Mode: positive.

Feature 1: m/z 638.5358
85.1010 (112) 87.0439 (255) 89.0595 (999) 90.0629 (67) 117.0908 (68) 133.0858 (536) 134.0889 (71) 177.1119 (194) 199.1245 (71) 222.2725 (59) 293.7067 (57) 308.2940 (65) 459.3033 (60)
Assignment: By mass alone: 117.0908 C6H13O2+, 89.0595 C4H9O2+, 87.0439 C4H7O2+, 85.1010 C6H13+. Possible markers: 89.0595 (polyethylene glycol unit). Formula: undetermined. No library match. The spectrum may be mixed. Retention 4.0 min. Energy setting: 35.

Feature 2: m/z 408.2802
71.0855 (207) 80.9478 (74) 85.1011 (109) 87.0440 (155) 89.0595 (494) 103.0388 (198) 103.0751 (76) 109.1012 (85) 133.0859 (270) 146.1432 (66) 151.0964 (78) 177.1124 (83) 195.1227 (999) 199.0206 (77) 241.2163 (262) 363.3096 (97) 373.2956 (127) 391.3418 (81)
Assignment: By mass alone: 151.0964 C6H15O4+, 109.1012 C8H13+, 103.0751 C5H11O2+, 103.0388 C4H7O3+, 89.0595 C4H9O2+, 87.0440 C4H7O2+, 85.1011 C6H13+, 71.0855 C5H11+. Possible markers: 89.0595 (polyethylene glycol unit). Formula: undetermined. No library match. Retention 4.0 min. Energy setting: 35.

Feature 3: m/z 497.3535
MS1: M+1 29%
89.0596 (272) 130.0650 (659)(C9H8N+) 133.0860 (162) 134.0890 (86) 144.0445 (158)(C9H6NO+) 156.0807 (474)(C11H10N+) 177.1120 (120) 242.2194 (93) 245.1070 (174)(C17H13N2+) 273.1034 (81) 283.1750 (182) 284.1784 (102) 287.1171 (77)(C19H15N2O+) 345.9722 (77) 352.3006 (502)(C25H38N+) 380.2949 (197)(C26H38NO+) 469.3585 (564)(C33H45N2+ loss of CO) 497.3534 (999)(C34H45N2O+ precursor)
Assignment: Best ion formula, uncertain: C34H45N2O+. This ion alone may not settle the call. Retention 4.0 min. Energy setting: 35.

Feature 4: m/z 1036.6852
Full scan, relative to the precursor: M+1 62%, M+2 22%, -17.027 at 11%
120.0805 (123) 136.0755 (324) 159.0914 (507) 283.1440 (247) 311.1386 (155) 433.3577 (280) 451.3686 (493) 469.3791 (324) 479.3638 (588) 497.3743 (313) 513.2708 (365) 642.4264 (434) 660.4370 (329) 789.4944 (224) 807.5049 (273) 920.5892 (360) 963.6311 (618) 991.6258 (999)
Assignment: Neutral losses: C2H7N to 991.6258. By mass alone: 159.0914 C10H11N2+, 136.0755 C8H10NO+, 120.0805 C8H10N+. Possible markers: 159.0914 (tryptophan immonium), 136.0755 (tyrosine immonium). Formula: undetermined. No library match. Retention 4.0 min. Energy setting: 35.

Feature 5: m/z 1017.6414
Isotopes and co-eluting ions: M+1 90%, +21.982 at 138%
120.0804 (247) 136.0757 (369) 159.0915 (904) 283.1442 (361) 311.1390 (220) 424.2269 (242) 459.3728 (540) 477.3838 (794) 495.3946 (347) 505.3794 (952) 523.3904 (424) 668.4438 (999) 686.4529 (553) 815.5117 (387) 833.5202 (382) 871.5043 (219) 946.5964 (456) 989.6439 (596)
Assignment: Neutral losses: CO to 989.6439. By mass alone: 159.0915 C10H11N2+, 136.0757 C8H10NO+, 120.0804 C8H10N+. Possible markers: 159.0915 (tryptophan immonium), 136.0757 (tyrosine immonium), 120.0804 (phenylalanine immonium). Formula: undetermined. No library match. Retention 4.1 min. Energy setting: 35.

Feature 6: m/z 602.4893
87.0440 (16) 89.0596 (99) 130.0647 (17) 133.0858 (67) 156.1018 (27)(C8H14NO2+) 174.1124 (36)(C8H16NO3+) 177.1120 (24) 216.1342 (121)(C9H18N3O3+) 221.1376 (16) 234.1448 (451)(C9H20N3O4+) 584.4786 (108)(C36H62N3O3+ loss of H2O) 602.4893 (999)(C36H64N3O4+ precursor)
Assignment: Best ion formula, uncertain: C36H64N3O4+. The call may need more than this one scan. The spectrum may be mixed. Retention 4.1 min. Energy setting: 35.

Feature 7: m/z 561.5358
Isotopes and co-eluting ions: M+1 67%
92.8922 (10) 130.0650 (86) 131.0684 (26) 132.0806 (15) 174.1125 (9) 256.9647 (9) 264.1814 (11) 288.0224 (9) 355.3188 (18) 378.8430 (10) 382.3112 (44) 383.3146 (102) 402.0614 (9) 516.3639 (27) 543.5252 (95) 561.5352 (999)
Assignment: Neutral losses: H2O to 543.5252. By mass alone: 174.1125 C8H16NO3+, 132.0806 C9H10N+, 130.0650 C9H8N+. Possible markers: 130.0650 (indole methylene). Formula: undetermined. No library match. Retention 4.1 min. Energy setting: 35.

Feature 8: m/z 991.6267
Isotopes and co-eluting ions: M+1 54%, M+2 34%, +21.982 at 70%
136.0756 (594)(C8H10NO+) 159.0916 (828)(C10H11N2+) 187.0863 (241)(C11H11N2O+) 283.1443 (265)(C17H19N2O2+) 311.1391 (437)(C18H19N2O3+) 330.9858 (279) 433.3579 (359)(C30H45N2+) 451.3691 (821)(C30H47N2O+) 469.3795 (465)(C30H49N2O2+) 479.3645 (969)(C31H47N2O2+) 497.3802 (259) 502.3969 (233)(C25H52N5O5+) 583.8960 (238) 642.4272 (999)(C40H56N3O4+) 660.4393 (605) 807.5084 (314)(C51H69NO7+•) 963.6306 (994)(C57H83N6O7+ loss of CO) 991.6262 (659)(C58H83N6O8+ precursor)
Assignment: Best ion formula, uncertain: C58H83N6O8+. Retention 4.1 min. Energy setting: 35.

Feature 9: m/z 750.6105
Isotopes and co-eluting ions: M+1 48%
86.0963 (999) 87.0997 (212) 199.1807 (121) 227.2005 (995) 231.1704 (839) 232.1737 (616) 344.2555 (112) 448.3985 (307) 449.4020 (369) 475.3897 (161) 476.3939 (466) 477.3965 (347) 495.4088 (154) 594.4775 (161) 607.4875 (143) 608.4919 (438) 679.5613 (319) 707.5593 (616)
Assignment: By mass alone: 86.0963 C5H12N+. Possible markers: 86.0963 (leucine or isoleucine immonium). Formula: undetermined. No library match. Retention 4.1 min. Energy setting: 35.

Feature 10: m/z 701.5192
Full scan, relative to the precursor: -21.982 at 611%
89.0599 (31) 97.0881 (17) 100.0271 (18) 122.9094 (21) 133.0862 (22) 146.9002 (19) 283.7462 (20) 376.2835 (45)(C23H38NO3+) 443.3618 (47) 459.3577 (26)(C28H47N2O3+) 489.3669 (130) 556.4462 (23) 588.4351 (163) 602.4506 (138) 671.5095 (44)(C37H68N4NaO5+ loss of CH2O) 701.5189 (999)(C38H70N4NaO6+ precursor)
Assignment: Best ion formula, uncertain: C38H70N4NaO6+. Retention 4.1 min. Energy setting: 35.

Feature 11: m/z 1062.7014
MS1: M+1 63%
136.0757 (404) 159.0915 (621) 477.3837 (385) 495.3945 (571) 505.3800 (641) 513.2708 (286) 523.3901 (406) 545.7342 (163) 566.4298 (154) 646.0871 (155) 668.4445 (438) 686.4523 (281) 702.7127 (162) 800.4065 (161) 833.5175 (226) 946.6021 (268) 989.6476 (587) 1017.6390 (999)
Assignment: By mass alone: 159.0915 C10H11N2+, 136.0757 C8H10NO+. Possible markers: 159.0915 (tryptophan immonium), 136.0757 (tyrosine immonium). Formula: undetermined. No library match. Retention 4.1 min. Energy setting: 35.

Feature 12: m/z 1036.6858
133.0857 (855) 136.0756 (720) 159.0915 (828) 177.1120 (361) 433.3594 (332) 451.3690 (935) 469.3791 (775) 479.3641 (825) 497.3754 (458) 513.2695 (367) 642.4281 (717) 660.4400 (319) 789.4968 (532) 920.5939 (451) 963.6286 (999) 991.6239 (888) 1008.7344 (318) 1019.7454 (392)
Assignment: By mass alone: 159.0915 C10H11N2+, 136.0756 C8H10NO+. Possible markers: 159.0915 (tryptophan immonium), 136.0756 (tyrosine immonium). Formula: undetermined. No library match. The spectrum may be mixed. Retention 4.1 min. Energy setting: 35.

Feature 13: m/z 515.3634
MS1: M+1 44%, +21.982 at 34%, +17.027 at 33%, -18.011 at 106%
118.0650 (31) 130.0649 (722)(C9H8N+) 132.0806 (90)(C9H10N+) 172.0753 (31) 247.0863 (152)(C16H11N2O+) 273.1024 (33) 354.3157 (149)(C25H40N+) 364.3004 (100)(C26H38N+) 382.3112 (999)(C26H40NO+) 398.3059 (72)(C26H40NO2+) 497.3515 (71)(C34H45N2O+ loss of H2O) 515.3577 (140)(C34H47N2O2+ precursor)
Assignment: Best ion formula, uncertain: C34H47N2O2+. Retention 4.1 min. Energy setting: 35.

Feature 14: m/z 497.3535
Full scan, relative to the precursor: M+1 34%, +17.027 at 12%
89.0594 (105) 129.0697 (77)(C10H9+) 130.0648 (644)(C9H8N+) 133.0857 (81) 144.0443 (99)(C9H6NO+) 156.0805 (436)(C11H10N+) 184.0760 (53)(C12H10NO+) 241.2160 (60) 245.1071 (116)(C17H13N2+) 259.1232 (50)(C18H15N2+) 283.1749 (71) 284.1781 (70) 285.1010 (50) 287.1178 (137)(C19H15N2O+) 352.3001 (591)(C25H38N+) 380.2952 (265)(C26H38NO+) 469.3577 (423)(C33H45N2+ loss of CO) 497.3528 (999)(C34H45N2O+ precursor)
Assignment: Best ion formula, uncertain: C34H45N2O+. This ion alone may not settle the call. Retention 4.1 min. Energy setting: 35.

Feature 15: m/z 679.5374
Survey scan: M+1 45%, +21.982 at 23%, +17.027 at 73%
86.0963 (999)(C5H12N+) 110.0963 (68)(C7H12N+) 185.1647 (112)(C10H21N2O+) 186.1486 (56)(C10H20NO2+) 213.1595 (82)(C11H21N2O2+) 227.1753 (49)(C12H23N2O2+) 231.1702 (620)(C11H23N2O3+) 308.2950 (66)(C20H38NO+) 336.2893 (122)(C21H38NO2+) 421.3795 (390)(C26H49N2O2+) 449.3741 (612)(C27H49N2O3+) 453.3662 (42) 466.4004 (121)(C27H52N3O3+) 467.3849 (139)(C27H51N2O4+) 548.4438 (67) 566.4510 (147)(C32H60N3O5+) 580.4680 (57)(C33H62N3O5+ loss of C5H9NO) 651.5422 (110)(C37H71N4O5+ loss of CO)
Assignment: Best ion formula, uncertain: C38H71N4O6+. Retention 4.1 min. Energy setting: 35.

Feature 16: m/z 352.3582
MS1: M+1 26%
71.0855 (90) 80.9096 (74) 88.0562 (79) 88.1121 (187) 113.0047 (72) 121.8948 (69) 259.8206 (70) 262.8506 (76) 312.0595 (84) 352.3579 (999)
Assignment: Tentatively amylamine-C18:1, CCCCCCCCC=CCCCCCCCC(=O)NCCCCC or a related isomer (C23H45NO, [M+H]+). Retention 4.1 min. Energy setting: 35.

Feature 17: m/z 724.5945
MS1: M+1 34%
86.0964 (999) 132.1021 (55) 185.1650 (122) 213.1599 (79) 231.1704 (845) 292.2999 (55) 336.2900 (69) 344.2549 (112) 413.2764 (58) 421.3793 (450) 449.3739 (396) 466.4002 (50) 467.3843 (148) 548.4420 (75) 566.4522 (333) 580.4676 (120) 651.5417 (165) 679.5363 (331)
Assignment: Neutral losses: C2H7N to 679.5363. By mass alone: 132.1021 C6H14NO2+, 86.0964 C5H12N+. Possible markers: 86.0964 (leucine or isoleucine immonium). Formula: undetermined. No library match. Retention 4.1 min. Energy setting: 35.

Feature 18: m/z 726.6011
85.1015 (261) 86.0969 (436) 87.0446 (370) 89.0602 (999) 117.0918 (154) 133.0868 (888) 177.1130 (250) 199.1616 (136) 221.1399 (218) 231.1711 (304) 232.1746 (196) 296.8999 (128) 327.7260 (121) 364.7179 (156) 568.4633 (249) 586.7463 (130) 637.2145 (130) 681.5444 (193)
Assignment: By mass alone: 89.0602 C4H9O2+, 87.0446 C4H7O2+, 86.0969 C5H12N+, 85.1015 C6H13+. Possible markers: 89.0602 (polyethylene glycol unit), 86.0969 (leucine or isoleucine immonium). Formula: undetermined. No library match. The spectrum may be mixed. Retention 4.1 min. Energy setting: 35.

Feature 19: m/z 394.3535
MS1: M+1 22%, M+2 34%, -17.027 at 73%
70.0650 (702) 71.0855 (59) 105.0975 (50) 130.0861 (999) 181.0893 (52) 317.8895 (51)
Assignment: By mass alone: 130.0861 C6H12NO2+, 71.0855 C5H11+, 70.0650 C4H8N+. Possible markers: 70.0650 (proline immonium). Formula: undetermined. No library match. Retention 4.1 min. Energy setting: 35.

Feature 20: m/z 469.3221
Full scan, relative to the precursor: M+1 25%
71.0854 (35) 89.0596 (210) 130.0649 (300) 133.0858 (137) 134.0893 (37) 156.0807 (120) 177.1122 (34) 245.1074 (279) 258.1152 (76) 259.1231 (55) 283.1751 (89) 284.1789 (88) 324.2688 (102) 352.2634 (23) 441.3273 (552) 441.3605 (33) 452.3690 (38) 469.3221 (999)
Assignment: Neutral losses: CO to 441.3273. By mass alone: 156.0807 C11H10N+, 130.0649 C9H8N+, 89.0596 C4H9O2+, 71.0854 C5H11+. Possible markers: 130.0649 (indole methylene), 89.0596 (polyethylene glycol unit). Formula: undetermined. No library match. Retention 4.1 min. Energy setting: 35.

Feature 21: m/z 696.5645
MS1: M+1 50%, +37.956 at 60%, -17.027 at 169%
86.0963 (999)(C5H12N+) 132.1017 (91)(C6H14NO2+) 185.1647 (145)(C10H21N2O+) 213.1595 (113)(C11H21N2O2+) 231.1703 (846)(C11H23N2O3+) 292.2996 (89)(C20H38N+) 336.2889 (84)(C21H38NO2+) 344.2548 (175)(C17H34N3O4+) 413.2759 (76)(C20H37N4O5+) 421.3795 (461)(C26H49N2O2+) 449.3745 (510)(C27H49N2O3+) 466.3999 (71)(C27H52N3O3+) 467.3855 (183)(C27H51N2O4+) 548.4431 (93)(C32H58N3O4+) 566.4536 (365)(C32H60N3O5+) 580.4687 (116)(C33H62N3O5+) 651.5421 (222)(C37H71N4O5+ loss of CH3NO) 679.5367 (346)(C38H71N4O6+ loss of NH3)
Assignment: Likely formula C38H70N4O6 ([M+NH4]+, ion C38H74N5O6+). Retention 4.1 min. Energy setting: 35.

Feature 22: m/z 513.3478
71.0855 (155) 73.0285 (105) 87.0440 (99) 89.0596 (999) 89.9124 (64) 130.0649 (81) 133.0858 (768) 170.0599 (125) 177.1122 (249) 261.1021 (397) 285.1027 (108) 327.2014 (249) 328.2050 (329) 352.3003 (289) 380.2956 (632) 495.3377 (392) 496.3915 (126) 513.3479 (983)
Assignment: Neutral losses: H2O to 495.3377. By mass alone: 130.0649 C9H8N+, 89.0596 C4H9O2+, 87.0440 C4H7O2+, 73.0285 C3H5O2+, 71.0855 C5H11+. Possible markers: 89.0596 (polyethylene glycol unit). Formula: undetermined. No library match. The spectrum may be mixed. Retention 4.1 min. Energy setting: 35.

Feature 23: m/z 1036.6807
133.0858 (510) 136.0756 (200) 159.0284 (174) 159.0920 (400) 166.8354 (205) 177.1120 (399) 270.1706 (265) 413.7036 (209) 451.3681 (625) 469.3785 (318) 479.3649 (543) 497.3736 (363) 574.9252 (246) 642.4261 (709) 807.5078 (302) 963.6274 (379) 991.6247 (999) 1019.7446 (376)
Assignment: By mass alone: 159.0920 C10H11N2+, 136.0756 C8H10NO+. Possible markers: 159.0920 (tryptophan immonium), 136.0756 (tyrosine immonium). Formula: undetermined. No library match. The spectrum may be mixed. Retention 4.1 min. Energy setting: 35.

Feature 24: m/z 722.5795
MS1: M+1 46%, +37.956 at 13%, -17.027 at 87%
86.0964 (999)(C5H12N+) 185.1649 (121)(C10H21N2O+) 199.1804 (61)(C11H23N2O+) 213.1597 (68)(C11H21N2O2+) 227.1754 (56)(C12H23N2O2+) 231.1703 (732)(C11H23N2O3+) 318.3156 (54)(C22H40N+) 344.2547 (115)(C17H34N3O4+) 362.3057 (54)(C23H40NO2+) 447.3949 (453)(C28H51N2O2+) 475.3899 (461)(C29H51N2O3+) 492.4164 (69)(C29H54N3O3+) 493.4003 (147)(C29H53N2O4+) 574.4573 (54)(C34H60N3O4+) 592.4681 (280)(C34H62N3O5+) 606.4837 (165)(C35H64N3O5+) 677.5573 (161)(C39H73N4O5+ loss of CH3NO) 705.5520 (213)(C40H73N4O6+ loss of NH3)
Assignment: Likely formula C40H72N4O6 ([M+NH4]+, ion C40H76N5O6+). Retention 4.2 min. Energy setting: 35.

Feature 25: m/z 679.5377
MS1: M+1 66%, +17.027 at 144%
86.0963 (999)(C5H12N+) 105.9986 (100) 108.8963 (97) 108.9333 (113) 110.8895 (99) 132.1016 (122)(C6H14NO2+) 172.1789 (93) 185.1637 (121) 231.1701 (577)(C11H23N2O3+) 390.7049 (106) 421.3790 (402)(C26H49N2O2+) 423.3412 (103)(C21H47N2O6+) 449.3739 (499)(C27H49N2O3+) 467.3845 (131)(C27H51N2O4+) 566.4551 (181) 602.4830 (111) 608.8142 (98)
Assignment: Best ion formula, uncertain: C38H71N4O6+. Retention 4.2 min. Energy setting: 35.

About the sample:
Sample origin: Homo sapiens
MS platform: Obitrap ID-X Tribrid
Clinical group: deceased body donor
Decomposition stage: Skeletonised
Material: tibial bone
Method: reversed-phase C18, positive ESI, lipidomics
Time: 834 days post-mortem
Project: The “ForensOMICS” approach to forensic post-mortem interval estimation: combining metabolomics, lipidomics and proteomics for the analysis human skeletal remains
